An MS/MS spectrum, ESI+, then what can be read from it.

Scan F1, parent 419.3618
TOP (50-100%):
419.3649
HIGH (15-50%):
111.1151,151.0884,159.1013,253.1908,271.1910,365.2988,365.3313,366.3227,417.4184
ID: Losses from the precursor: 3 H2O to 365.3313. By mass alone: 111.1151 C8H15+. RT 8.3 min.

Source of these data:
Organism or sample type: Homo sapiens
Instrument: maXis
Preparation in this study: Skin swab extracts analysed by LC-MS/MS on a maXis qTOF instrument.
Material: skin swab extract
Study: skin swabs
Tags: skin swabs, lesions
